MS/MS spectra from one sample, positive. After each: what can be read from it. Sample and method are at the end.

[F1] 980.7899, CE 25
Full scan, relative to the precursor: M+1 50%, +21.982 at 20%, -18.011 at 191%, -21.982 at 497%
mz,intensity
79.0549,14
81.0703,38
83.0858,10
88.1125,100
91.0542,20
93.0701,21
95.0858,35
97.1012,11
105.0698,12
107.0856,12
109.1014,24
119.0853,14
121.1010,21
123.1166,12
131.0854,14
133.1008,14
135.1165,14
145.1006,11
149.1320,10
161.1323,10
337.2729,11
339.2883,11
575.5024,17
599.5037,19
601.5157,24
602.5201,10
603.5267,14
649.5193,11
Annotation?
By mass alone: 109.1014 C8H13+, 95.0858 C7H11+, 93.0701 C7H9+, 88.1125 C5H14N+, 81.0703 C6H9+. Retention time: 13.8 min.

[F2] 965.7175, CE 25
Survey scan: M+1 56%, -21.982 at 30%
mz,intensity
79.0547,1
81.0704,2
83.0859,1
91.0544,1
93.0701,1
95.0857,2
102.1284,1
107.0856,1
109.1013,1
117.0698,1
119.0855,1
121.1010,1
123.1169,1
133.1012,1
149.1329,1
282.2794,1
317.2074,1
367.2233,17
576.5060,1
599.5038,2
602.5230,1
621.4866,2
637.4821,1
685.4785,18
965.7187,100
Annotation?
Tentative composition C61H98NaO7+. Another ion of the same compound would help confirm this. Retention time: 13.9 min.

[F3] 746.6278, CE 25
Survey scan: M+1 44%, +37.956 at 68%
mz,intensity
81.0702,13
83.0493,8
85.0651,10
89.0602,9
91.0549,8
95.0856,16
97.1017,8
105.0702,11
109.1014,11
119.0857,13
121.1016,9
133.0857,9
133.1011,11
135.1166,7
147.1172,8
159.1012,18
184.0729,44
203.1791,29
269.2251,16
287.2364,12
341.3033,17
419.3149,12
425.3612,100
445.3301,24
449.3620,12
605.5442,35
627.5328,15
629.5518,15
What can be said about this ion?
By mass alone: 133.1011 C10H13+, 119.0857 C9H11+, 109.1014 C8H13+, 95.0856 C7H11+, 81.0702 C6H9+. Retention time: 13.9 min.

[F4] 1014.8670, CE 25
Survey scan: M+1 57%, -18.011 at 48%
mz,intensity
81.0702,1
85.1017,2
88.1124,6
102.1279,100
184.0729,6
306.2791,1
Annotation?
By mass alone: 102.1279 C6H16N+, 88.1124 C5H14N+. Retention time: 13.9 min.

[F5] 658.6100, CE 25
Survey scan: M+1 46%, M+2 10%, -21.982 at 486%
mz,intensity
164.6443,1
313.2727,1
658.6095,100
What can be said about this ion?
Composition C41H81NNaO3+; not identified further. Another ion of the same compound would help confirm this. Retention time: 13.9 min.

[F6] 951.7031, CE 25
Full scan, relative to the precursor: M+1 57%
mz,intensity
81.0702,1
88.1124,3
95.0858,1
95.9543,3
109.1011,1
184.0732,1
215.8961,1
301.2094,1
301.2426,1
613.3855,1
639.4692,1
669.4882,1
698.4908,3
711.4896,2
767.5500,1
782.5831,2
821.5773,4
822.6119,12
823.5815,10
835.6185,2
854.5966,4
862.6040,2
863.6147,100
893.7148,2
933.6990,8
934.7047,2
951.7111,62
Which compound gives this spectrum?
Tentative composition C57H100KO8+. Retention time: 13.9 min.

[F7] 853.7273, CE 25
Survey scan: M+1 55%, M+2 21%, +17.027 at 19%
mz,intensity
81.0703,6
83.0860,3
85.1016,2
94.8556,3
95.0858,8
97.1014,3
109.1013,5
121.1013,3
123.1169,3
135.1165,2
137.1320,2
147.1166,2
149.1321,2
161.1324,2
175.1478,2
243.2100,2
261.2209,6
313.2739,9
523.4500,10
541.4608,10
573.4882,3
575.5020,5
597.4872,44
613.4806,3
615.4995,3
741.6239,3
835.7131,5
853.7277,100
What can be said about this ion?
Fragments: 597.4872 C39H65O4+, 523.4500 C36H59O2+. Tentative composition C55H97O6+. Retention time: 14.0 min.

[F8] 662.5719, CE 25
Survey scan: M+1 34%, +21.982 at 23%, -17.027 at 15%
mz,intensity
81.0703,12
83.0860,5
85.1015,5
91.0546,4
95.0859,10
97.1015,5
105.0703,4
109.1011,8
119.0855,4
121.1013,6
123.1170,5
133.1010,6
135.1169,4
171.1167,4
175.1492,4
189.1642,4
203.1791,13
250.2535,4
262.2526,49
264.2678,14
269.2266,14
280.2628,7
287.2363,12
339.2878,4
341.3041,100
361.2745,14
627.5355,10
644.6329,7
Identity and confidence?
Mass differences fit H2O + NH3 to 627.5355. Fragment formulas: 341.3041 C21H41O3+, 262.2526 C18H32N+. Tentative composition C41H76NO5+. Likely class: Glycerolipids. Retention time: 14.1 min.

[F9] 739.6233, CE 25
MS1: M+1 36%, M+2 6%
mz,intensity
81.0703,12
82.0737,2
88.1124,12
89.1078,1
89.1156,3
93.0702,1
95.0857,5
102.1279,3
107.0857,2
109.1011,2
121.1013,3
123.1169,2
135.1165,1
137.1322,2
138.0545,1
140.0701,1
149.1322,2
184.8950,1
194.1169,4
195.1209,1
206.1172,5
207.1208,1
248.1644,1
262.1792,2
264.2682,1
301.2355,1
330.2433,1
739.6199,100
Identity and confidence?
By mass alone: 121.1013 C9H13+, 102.1279 C6H16N+, 95.0857 C7H11+, 88.1124 C5H14N+, 81.0703 C6H9+. Retention time: 14.1 min.

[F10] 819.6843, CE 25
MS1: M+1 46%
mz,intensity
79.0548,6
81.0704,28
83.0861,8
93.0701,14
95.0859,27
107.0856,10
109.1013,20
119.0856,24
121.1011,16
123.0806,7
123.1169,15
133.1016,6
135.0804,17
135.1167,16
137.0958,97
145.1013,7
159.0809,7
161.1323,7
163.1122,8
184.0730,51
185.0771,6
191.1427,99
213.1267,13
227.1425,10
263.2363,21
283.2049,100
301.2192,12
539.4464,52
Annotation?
By mass alone: 135.1167 C10H15+, 119.0856 C9H11+, 109.1013 C8H13+, 95.0859 C7H11+, 81.0704 C6H9+. Retention time: 14.1 min.

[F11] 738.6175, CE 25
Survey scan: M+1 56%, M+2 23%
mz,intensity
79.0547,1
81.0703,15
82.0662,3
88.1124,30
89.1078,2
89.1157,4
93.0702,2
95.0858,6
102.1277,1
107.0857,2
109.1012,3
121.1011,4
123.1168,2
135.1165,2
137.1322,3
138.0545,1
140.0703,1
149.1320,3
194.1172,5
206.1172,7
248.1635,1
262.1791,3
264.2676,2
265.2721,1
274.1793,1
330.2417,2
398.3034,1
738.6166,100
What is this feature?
By mass alone: 121.1011 C9H13+, 109.1012 C8H13+, 95.0858 C7H11+, 88.1124 C5H14N+, 81.0703 C6H9+. Retention time: 14.2 min.

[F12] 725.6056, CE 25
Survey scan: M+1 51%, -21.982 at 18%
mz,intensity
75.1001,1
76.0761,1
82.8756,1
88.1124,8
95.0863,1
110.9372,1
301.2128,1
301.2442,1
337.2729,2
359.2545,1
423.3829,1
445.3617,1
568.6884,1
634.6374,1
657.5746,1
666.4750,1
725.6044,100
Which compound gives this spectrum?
Composition C45H82NaO5+; not identified further. Another ion of the same compound would help confirm this. Retention time: 14.2 min.

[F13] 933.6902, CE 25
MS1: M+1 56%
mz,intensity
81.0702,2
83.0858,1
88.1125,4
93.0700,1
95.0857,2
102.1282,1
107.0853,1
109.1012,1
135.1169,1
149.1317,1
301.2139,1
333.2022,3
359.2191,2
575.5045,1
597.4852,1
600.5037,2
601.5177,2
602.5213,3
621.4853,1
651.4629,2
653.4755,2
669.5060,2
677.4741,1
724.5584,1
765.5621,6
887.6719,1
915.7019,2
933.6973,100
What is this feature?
Composition C55H99KNaO7+; not identified further. Another ion of the same compound would help confirm this. Retention time: 14.2 min.

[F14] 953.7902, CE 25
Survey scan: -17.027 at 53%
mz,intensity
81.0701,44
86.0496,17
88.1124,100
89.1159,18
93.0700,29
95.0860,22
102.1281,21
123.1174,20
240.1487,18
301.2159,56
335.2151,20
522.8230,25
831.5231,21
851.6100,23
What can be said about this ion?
Tentative composition C59H105N2O7+. Another ion of the same compound would help confirm this. Retention time: 14.2 min.

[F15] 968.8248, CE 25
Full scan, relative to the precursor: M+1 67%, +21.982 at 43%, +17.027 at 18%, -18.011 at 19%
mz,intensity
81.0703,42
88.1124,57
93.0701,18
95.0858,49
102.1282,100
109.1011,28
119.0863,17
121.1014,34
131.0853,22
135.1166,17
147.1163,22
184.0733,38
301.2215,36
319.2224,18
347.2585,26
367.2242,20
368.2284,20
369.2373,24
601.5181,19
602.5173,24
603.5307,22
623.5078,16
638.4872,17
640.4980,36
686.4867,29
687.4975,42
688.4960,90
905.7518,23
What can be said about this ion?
By mass alone: 121.1014 C9H13+, 102.1282 C6H16N+, 95.0858 C7H11+, 88.1124 C5H14N+, 81.0703 C6H9+. Retention time: 14.3 min.

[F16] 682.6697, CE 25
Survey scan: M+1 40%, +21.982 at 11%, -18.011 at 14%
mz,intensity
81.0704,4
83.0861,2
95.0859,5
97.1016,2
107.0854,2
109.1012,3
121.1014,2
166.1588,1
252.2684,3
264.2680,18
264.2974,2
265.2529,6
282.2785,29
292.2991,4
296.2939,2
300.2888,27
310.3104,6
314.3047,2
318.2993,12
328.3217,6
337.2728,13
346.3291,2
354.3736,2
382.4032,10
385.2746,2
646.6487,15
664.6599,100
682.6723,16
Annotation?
Mass differences fit H2O to 664.6599. Ion C43H88NO4+, likely [M+H]+ of C43H87NO4; structure open. Likely class: Sphingolipids. Retention time: 14.3 min.

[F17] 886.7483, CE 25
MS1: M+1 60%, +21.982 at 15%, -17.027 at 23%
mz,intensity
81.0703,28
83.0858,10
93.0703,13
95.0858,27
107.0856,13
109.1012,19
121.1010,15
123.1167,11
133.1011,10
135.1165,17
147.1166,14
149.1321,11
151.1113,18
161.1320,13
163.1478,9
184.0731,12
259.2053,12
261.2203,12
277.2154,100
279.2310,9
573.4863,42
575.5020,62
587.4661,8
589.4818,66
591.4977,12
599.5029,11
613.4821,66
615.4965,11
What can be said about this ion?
Peaks explained: 613.4821 C39H65O5+, 589.4818 C37H65O5+, 575.5020 C37H67O4+, 277.2154 C18H29O2+. Tentative composition C55H100NO7+. Retention time: 14.3 min.

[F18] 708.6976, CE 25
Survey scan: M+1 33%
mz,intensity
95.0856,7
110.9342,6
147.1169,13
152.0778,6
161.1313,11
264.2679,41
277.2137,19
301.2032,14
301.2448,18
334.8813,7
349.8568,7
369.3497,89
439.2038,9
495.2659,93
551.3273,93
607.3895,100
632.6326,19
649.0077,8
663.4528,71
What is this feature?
By mass alone: 147.1169 C11H15+, 95.0856 C7H11+. Retention time: 14.3 min.

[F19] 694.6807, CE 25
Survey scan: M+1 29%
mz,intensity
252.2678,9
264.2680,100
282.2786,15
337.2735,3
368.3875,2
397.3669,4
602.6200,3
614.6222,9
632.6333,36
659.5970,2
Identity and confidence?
Candidate ion formulas, none certain: C43H88N3O3+ (78% of fragment height). Top candidate: [M+H]+ of C43H87N3O3. Assuming C43H88N3O3+: fragment formulas: 632.6333 C42H82NO2+, 264.2680 C18H34N+. Retention time: 14.3 min.

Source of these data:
Species: Mus musculus
Acquired on: Thermo Q Exactive Plus Orbitrap
Sample: genotype: wild type; method: positive mode, reversed phase C18; treatment: 24 h fasting, no NAC; material: liver; chromatography: Reversed phase; ACQUITY UPLC CSH C18 (100 x 2.1mm,1.7um)
Title: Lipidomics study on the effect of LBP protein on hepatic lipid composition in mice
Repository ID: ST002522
